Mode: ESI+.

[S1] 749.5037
89.0603 999 C4H9O2+
59.0500 718 C3H7O+
113.0600 622 C6H9O2+
87.0446 394 C4H7O2+
227.2004 380 C14H27O2+
133.0861 306
105.0339 279 C7H5O+
73.0291 193 C3H5O2+
71.0863 178 C5H11+
103.0758 159 C5H11O2+
228.2037 152
57.0707 134 C4H9+
81.0705 108 C6H9+
95.0860 107 C7H11+
57.0343 104 C3H5O+
85.1017 96 C6H13+
173.0596 93
272.2942 89
101.0601 87 C5H9O2+
117.0912 87 C6H13O2+
149.0235 81
69.0342 72 C4H5O+
99.0445 70 C5H7O2+
225.1847 69 C14H25O2+
67.0550 67 C5H7+
121.0651 64 C8H9O+
115.0757 63 C6H11O2+
69.0706 62 C5H9+
104.0710 61
109.1016 60 C8H13+
247.2050 50 C17H27O+
90.0636 49
73.0656 47 C4H9O+
121.1014 46 C9H13+
114.0634 45
83.0861 45 C6H11+
Result: Best ion formula, uncertain: C39H73O13+. Confidence 0.73. Retention time: 1745 s.

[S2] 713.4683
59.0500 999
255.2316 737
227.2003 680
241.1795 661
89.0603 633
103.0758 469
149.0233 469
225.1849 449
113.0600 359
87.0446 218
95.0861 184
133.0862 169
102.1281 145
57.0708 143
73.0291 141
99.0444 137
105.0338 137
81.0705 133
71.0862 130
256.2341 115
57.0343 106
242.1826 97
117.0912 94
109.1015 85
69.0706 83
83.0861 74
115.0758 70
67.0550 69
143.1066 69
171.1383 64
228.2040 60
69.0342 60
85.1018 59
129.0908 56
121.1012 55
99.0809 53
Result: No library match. No confident formula. Low-mass fragments fit 102.1281 C6H16N+, 89.0603 C4H9O2+, 87.0446 C4H7O2+, 85.1018 C6H13+, 83.0861 C6H11+, 81.0705 C6H9+, 73.0291 C3H5O2+, 71.0862 C5H11+, 69.0706 C5H9+, 67.0550 C5H7+, 59.0500 C3H7O+, 57.0708 C4H9+, 57.0343 C3H5O+. Often a marker: 89.0603 (polyethylene glycol unit); isomers are possible. Retention time: 1745 s.

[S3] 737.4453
59.0500 999 C3H7O+
89.0603 602 C4H9O2+
113.0600 555 C6H9O2+
87.0446 356 C4H7O2+
105.0339 235 C7H5O+
133.0860 200
737.4374 166
57.0343 155 C3H5O+
149.0234 138
73.0292 134 C3H5O2+
117.0913 128 C6H13O2+
115.0756 96 C6H11O2+
81.0705 90 C6H9+
735.4837 85
57.0707 81 C4H9+
173.0597 78
227.2003 77 C14H27O2+
119.0859 76 C9H11+
71.0862 76 C5H11+
69.0343 75 C4H5O+
101.0601 74 C5H9O2+
99.0809 73 C6H11O+
95.0861 65 C7H11+
98.9847 59 C2H4KO2+
69.0706 52 C5H9+
67.0550 51 C5H7+
109.1016 51 C8H13+
103.0758 47 C5H11O2+
175.0757 45 C11H11O2+
97.0653 44 C6H9O+
85.1018 44 C6H13+
272.2943 42
121.1013 41 C9H13+
60.0533 41
83.0861 39
124.9998 38
Result: Ion C35H70KO13+, likely [M+K]+ of C35H70O13; structure open. This ion alone may not settle the call. Confidence 0.75. Retention time: 1747 s.

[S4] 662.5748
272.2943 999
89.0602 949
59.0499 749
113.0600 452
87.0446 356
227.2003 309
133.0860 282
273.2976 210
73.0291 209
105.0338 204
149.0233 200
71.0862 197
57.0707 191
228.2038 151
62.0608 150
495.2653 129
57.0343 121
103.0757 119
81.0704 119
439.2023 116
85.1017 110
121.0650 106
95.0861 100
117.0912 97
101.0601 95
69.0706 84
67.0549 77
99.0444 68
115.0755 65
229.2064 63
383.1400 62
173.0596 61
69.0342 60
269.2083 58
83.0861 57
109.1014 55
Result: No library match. No confident formula. Low-mass fragments fit 89.0602 C4H9O2+, 87.0446 C4H7O2+, 85.1017 C6H13+, 83.0861 C6H11+, 73.0291 C3H5O2+, 71.0862 C5H11+, 69.0706 C5H9+, 67.0549 C5H7+, 62.0608 C2H8NO+, 59.0499 C3H7O+, 57.0707 C4H9+, 57.0343 C3H5O+. Often a marker: 89.0602 (polyethylene glycol unit); isomers are possible. Retention time: 1747 s.

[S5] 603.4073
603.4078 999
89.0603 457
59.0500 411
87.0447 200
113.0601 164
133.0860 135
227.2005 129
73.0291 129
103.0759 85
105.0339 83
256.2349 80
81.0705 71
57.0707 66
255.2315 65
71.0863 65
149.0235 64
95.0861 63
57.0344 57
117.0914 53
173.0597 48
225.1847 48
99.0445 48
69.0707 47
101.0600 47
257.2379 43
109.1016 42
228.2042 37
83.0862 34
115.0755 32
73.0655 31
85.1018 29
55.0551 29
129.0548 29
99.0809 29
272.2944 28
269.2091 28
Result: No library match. Formula candidates: C32H59O10+, score 0.14. Low-mass fragments fit 89.0603 C4H9O2+, 87.0447 C4H7O2+, 85.1018 C6H13+, 83.0862 C6H11+, 81.0705 C6H9+, 73.0291 C3H5O2+, 71.0863 C5H11+, 69.0707 C5H9+, 59.0500 C3H7O+, 57.0707 C4H9+, 57.0344 C3H5O+, 55.0551 C4H7+. Often a marker: 89.0603 (polyethylene glycol unit); isomers are possible. Retention time: 1747 s.

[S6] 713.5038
59.0500 999 C3H7O+
255.2316 861 C16H31O2+
227.2004 859 C14H27O2+
89.0603 680 C4H9O2+
149.0233 418
241.1796 396 C14H25O3+
113.0601 370 C6H9O2+
103.0758 340 C5H11O2+
87.0446 268 C4H7O2+
225.1847 266 C14H25O2+
102.1282 249
133.0860 193
95.0861 170 C7H11+
256.2350 160
73.0292 159 C3H5O2+
105.0339 157 C7H5O+
81.0705 136 C6H9+
57.0707 128 C4H9+
71.0863 116 C5H11+
99.0446 107 C5H7O2+
57.0343 107 C3H5O+
117.0912 95 C6H13O2+
109.1015 89 C8H13+
69.0706 88 C5H9+
115.0757 70 C6H11O2+
171.1377 70 C10H19O2+
228.2037 69
67.0550 69 C5H7+
83.0862 68 C6H11+
101.0602 67 C5H9O2+
242.1828 67
60.0816 56
99.0809 52 C6H11O+
69.0342 51 C4H5O+
121.1014 49 C9H13+
55.0550 47 C4H7+
Result: Best ion formula, uncertain: C36H73O13+. Confidence 0.71. Retention time: 1752 s.

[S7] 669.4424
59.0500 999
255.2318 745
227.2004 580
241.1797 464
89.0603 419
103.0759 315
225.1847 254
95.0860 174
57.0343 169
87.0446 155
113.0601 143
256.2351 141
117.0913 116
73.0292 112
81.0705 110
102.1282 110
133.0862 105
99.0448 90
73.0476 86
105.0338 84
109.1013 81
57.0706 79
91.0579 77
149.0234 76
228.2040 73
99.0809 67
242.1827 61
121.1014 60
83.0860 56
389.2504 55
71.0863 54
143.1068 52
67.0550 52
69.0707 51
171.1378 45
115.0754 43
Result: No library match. No confident formula. Low-mass fragments fit 102.1282 C6H16N+, 89.0603 C4H9O2+, 87.0446 C4H7O2+, 83.0860 C6H11+, 81.0705 C6H9+, 73.0292 C3H5O2+, 71.0863 C5H11+, 69.0707 C5H9+, 67.0550 C5H7+, 59.0500 C3H7O+, 57.0706 C4H9+, 57.0343 C3H5O+. Often a marker: 89.0603 (polyethylene glycol unit); isomers are possible. Retention time: 1752 s.

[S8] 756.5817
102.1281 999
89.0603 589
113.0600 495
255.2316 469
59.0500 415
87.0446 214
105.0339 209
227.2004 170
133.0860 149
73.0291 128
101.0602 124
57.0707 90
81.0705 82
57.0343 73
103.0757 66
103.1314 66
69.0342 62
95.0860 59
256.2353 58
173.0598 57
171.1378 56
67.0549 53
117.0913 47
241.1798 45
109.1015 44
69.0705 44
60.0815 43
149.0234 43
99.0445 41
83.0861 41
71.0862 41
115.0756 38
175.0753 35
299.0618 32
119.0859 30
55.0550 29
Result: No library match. No confident formula. Low-mass fragments fit 102.1281 C6H16N+, 89.0603 C4H9O2+, 87.0446 C4H7O2+, 81.0705 C6H9+, 73.0291 C3H5O2+, 67.0549 C5H7+, 59.0500 C3H7O+, 57.0707 C4H9+, 57.0343 C3H5O+. Often a marker: 89.0603 (polyethylene glycol unit); isomers are possible. Retention time: 1752 s.

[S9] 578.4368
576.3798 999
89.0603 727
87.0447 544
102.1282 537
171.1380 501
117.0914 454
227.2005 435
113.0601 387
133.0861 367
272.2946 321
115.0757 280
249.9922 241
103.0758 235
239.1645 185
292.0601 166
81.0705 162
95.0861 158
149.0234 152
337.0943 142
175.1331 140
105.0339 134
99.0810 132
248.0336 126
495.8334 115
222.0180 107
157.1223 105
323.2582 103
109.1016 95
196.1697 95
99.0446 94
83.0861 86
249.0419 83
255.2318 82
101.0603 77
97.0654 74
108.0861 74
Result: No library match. No confident formula. Low-mass fragments fit 102.1282 C6H16N+, 89.0603 C4H9O2+, 87.0447 C4H7O2+, 83.0861 C6H11+, 81.0705 C6H9+. Often a marker: 89.0603 (polyethylene glycol unit); isomers are possible. Retention time: 1754 s.

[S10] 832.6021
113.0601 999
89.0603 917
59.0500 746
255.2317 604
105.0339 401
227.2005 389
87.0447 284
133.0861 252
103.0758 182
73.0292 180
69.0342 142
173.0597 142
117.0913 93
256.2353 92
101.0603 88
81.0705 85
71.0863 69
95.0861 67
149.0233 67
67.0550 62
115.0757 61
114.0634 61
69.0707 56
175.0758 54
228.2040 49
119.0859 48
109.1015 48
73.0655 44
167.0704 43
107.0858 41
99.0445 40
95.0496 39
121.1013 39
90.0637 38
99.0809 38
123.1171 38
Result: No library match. No confident formula. Low-mass fragments fit 89.0603 C4H9O2+, 87.0447 C4H7O2+, 81.0705 C6H9+, 73.0292 C3H5O2+, 71.0863 C5H11+, 69.0707 C5H9+, 67.0550 C5H7+, 59.0500 C3H7O+. Often a marker: 89.0603 (polyethylene glycol unit); isomers are possible. Retention time: 1754 s.

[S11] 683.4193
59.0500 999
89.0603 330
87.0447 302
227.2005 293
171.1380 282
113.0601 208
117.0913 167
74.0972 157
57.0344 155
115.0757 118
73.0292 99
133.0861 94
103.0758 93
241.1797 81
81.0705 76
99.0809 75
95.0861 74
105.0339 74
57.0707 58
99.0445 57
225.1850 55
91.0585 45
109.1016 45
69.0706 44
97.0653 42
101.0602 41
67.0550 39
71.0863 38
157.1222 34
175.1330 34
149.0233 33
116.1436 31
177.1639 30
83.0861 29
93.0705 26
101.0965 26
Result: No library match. No confident formula. Low-mass fragments fit 89.0603 C4H9O2+, 87.0447 C4H7O2+, 81.0705 C6H9+, 74.0972 C4H12N+, 73.0292 C3H5O2+, 59.0500 C3H7O+, 57.0707 C4H9+, 57.0344 C3H5O+. Often a marker: 89.0603 (polyethylene glycol unit); isomers are possible. Retention time: 1754 s.

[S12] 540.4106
227.2004 999 C14H27O2+
228.2038 168
59.0500 110 C3H7O+
103.0758 102 C5H11O2+
229.2068 15
89.0603 15
95.0860 11
147.1017 11
57.0707 11
Result: Tentatively CCCCCCCCCCCC(=O)OCCOCCOCCOCCOCCOCCOCCOC or a related isomer (C27H54O9, [M+NH4]+). Class: Fatty Acyls. Confidence 0.52. Retention time: 1755 s.
Structure candidates for C27H54O9 [M+NH4]+, most likely first: CCCCCCCCCCCC(=O)OCCOCCOCCOCCOCCOCCOCCOC 0.41 | something else 0.59

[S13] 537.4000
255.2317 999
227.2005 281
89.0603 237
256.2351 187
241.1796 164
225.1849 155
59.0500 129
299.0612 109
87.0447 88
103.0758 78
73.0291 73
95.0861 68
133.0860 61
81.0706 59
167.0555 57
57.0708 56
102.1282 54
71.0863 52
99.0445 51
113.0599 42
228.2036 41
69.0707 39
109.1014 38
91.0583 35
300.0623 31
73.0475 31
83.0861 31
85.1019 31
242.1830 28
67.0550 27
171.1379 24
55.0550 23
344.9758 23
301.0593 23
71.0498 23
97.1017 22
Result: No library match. Formula candidates: C28H57O9+, score 0.38. Low-mass fragments fit 102.1282 C6H16N+, 89.0603 C4H9O2+, 87.0447 C4H7O2+, 81.0706 C6H9+, 73.0291 C3H5O2+, 71.0863 C5H11+, 59.0500 C3H7O+, 57.0708 C4H9+. Often a marker: 89.0603 (polyethylene glycol unit); isomers are possible. Retention time: 1755 s.

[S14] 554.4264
227.2003 999 C14H27O2+
255.2316 875 C16H31O2+
89.0603 231 C4H9O2+
256.2349 179
228.2037 158
59.0499 72 C3H7O+
133.0858 71
241.1792 59 C14H25O3+
225.1846 54 C14H25O2+
73.0290 50 C3H5O2+
95.0859 42 C7H11+
57.0706 42 C4H9+
87.0446 39
71.0862 35
103.0760 34
113.0595 27
81.0704 26
99.0442 24
239.1642 23
83.0859 23
74.0970 20
109.1014 20
171.1372 20
85.1017 19
269.2080 17
57.0342 16
67.0549 10
242.1833 10
Result: Best ion formula, uncertain: C28H60NO9+. Confidence 0.61. Retention time: 1756 s.
Structure candidates for C28H56O9 [M+NH4]+, most likely first: CCCCCCCCCCCCCC(=O)OCCOCCOCCOCCOCCOCCOCCO 0.39 | something else 0.61

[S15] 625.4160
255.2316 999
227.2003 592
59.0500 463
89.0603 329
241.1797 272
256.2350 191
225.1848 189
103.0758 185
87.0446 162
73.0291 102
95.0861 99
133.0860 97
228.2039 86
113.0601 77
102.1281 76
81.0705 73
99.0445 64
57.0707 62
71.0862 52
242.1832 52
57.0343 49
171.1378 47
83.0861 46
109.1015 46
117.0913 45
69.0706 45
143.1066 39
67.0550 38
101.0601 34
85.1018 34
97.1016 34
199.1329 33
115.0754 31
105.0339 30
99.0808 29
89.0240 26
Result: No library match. Formula candidates: C31H61O12+, score 0.29. Low-mass fragments fit 102.1281 C6H16N+, 89.0603 C4H9O2+, 87.0446 C4H7O2+, 81.0705 C6H9+, 73.0291 C3H5O2+, 71.0862 C5H11+, 59.0500 C3H7O+, 57.0707 C4H9+. Often a marker: 89.0603 (polyethylene glycol unit); isomers are possible. Retention time: 1757 s.

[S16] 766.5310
89.0603 999 C4H9O2+
59.0500 644 C3H7O+
113.0600 637 C6H9O2+
87.0446 354 C4H7O2+
133.0860 314
105.0339 254 C7H5O+
71.0863 185 C5H11+
73.0291 134 C3H5O2+
57.0707 128 C4H9+
85.1018 107 C6H13+
227.2005 101 C14H27O2+
57.0343 99 C3H5O+
117.0912 98 C6H13O2+
247.2053 93 C17H27O+
81.0705 84 C6H9+
121.0651 76 C8H9O+
173.0597 76
115.0757 76 C6H11O2+
101.0601 73 C5H9O2+
69.0342 73 C4H5O+
149.0233 71
95.0861 66 C7H11+
147.0804 58 C10H11O+
69.0707 52 C5H9+
103.0758 52 C5H11O2+
99.0809 50 C6H11O+
119.0857 50 C9H11+
90.0637 47
109.1015 46 C8H13+
67.0550 46 C5H7+
73.0655 41 C4H9O+
114.0632 39
91.0543 37
123.1170 36
93.0704 34
149.0961 34
Result: [M+NH4]+ of C39H72O13; best candidate, uncertain: CCCCCCCCCc1ccc(OCCOCCOCCOCCOCCOCCOCCOCCOCCOCCOCCOCCO)cc1. Confidence 0.51. Retention time: 1760 s.
Structure candidates for C39H72O13 [M+NH4]+, most likely first: CCCCCCCCCc1ccc(OCCOCCOCCOCCOCCOCCOCCOCCOCCOCCOCCOCCO)cc1 0.51 | something else 0.49

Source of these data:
Organism or sample type: Theonella swinhoei
Acquired on: Q Exactive
Strain: yellow chemotype
Dataset: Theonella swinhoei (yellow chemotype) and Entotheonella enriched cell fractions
